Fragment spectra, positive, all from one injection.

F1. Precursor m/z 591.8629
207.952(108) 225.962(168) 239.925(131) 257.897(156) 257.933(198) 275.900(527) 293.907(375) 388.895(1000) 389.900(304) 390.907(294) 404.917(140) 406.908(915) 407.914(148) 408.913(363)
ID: Likely inorganic or metal-containing ion. Eluted at 4.0 min.

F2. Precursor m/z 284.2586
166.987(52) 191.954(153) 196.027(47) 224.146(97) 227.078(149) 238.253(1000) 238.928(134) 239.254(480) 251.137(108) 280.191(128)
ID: Precursor loses CH2O2 to 238.253. Ion formula probably C17H34NO2+. A better scan would help confirm this. Some main peaks are unassigned, so the spectrum may be mixed. Eluted at 5.9 min.

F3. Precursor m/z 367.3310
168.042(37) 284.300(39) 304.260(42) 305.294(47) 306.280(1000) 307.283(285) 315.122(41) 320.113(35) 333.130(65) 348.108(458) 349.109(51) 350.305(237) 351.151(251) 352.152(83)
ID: Precursor loses NH3 to 350.305. Fragments: 350.305 C22H40NO2+, 306.280 C20H36NO+, 305.294 C20H37N2+. Ion formula probably C22H43N2O2+. Eluted at 6.3 min.
Chance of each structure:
- N-[2-(2-hydroxyethylamino)ethyl]octadeca-9,12-dienamide, CCCCCC=CCC=CCCCCCCCC(=O)NCCNCCO as [M+H]+: 0.11
- CCCCCCC(O)CC=CCCCCCCCC(=O)NCCNCCO as [M+H-H2O]+: 0.09
- none of these: 0.80

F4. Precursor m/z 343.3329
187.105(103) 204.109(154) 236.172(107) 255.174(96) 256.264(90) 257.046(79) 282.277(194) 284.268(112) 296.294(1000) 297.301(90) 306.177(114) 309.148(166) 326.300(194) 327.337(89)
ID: Ion formula probably C20H43N2O2+. A better scan would help confirm this. Eluted at 6.3 min.

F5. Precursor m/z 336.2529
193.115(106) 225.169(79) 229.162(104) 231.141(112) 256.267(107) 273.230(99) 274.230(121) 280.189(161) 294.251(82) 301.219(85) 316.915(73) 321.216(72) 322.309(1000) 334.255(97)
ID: Precursor loses C4H8 to 280.189. Ion formula probably C20H34NO3+. Some main peaks are unassigned, so the spectrum may be mixed. Eluted at 6.4 min.

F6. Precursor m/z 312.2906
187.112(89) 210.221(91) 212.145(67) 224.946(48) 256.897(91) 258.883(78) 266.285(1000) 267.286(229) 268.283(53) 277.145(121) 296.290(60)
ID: Precursor loses CH2O2 to 266.285. Fragment formulas: 266.285 C18H36N+, 210.221 C14H28N+. Ion formula probably C19H38NO2+. Eluted at 6.5 min.

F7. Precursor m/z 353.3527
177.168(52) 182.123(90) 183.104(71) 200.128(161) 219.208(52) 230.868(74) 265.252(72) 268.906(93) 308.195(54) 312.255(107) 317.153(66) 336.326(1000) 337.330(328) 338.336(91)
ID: Precursor loses NH3 to 336.326. Main product ions: 336.326 C22H42NO+, 265.252 C18H33O+. Probably FA 18:1 amide of putrescine, C22H44N2O, as [M+H]+. Eluted at 6.7 min.

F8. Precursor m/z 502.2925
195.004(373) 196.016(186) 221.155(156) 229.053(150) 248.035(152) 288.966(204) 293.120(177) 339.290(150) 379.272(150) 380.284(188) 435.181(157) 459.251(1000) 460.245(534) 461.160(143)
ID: Precursor loses C3H6 to 460.245. Ion formula probably C23H46NNaO7P+. A better scan would help confirm this. Eluted at 6.7 min.

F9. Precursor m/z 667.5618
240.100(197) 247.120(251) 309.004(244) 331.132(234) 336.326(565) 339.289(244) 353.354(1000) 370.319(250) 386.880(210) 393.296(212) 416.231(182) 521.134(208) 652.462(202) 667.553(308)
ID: Ion formula probably C39H75N2O6+. A better scan would help confirm this. Eluted at 6.7 min.

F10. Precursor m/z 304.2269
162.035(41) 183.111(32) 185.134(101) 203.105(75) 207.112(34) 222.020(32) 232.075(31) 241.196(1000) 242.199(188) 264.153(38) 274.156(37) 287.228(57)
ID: Ion formula probably C19H30NO2+. A better scan would help confirm this. Eluted at 7.1 min.

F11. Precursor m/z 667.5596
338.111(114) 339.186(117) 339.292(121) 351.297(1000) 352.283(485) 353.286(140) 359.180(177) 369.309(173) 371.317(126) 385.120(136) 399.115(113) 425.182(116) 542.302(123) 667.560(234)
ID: Ion formula probably C39H75N2O6+. A better scan would help confirm this. Eluted at 7.4 min.

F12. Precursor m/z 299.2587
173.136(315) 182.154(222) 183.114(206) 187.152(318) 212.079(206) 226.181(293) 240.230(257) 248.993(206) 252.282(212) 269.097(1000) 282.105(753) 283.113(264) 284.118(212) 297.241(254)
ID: Ion formula probably C18H35O3+. May be an in-source fragment. Eluted at 7.4 min.

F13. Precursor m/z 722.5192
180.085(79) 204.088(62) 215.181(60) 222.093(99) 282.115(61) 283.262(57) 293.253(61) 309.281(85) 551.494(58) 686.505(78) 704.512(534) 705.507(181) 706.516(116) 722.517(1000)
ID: Ion formula probably C41H72NO9+. A better scan would help confirm this. Eluted at 7.5 min.

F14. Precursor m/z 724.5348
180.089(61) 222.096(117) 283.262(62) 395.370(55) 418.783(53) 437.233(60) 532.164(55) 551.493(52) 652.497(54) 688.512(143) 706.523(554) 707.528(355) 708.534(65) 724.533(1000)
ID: Precursor loses H2O to 706.523, 2 H2O to 688.512. Eluted at 7.8 min.

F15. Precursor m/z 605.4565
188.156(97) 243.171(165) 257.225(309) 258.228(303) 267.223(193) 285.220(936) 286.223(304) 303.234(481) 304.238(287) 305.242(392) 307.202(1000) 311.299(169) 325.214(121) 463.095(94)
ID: Ion formula probably C40H61O4+. This ion alone may not settle the call. Some main peaks are unassigned, so the spectrum may be mixed. Eluted at 7.9 min.

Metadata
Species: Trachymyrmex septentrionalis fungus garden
Instrument: maXis
This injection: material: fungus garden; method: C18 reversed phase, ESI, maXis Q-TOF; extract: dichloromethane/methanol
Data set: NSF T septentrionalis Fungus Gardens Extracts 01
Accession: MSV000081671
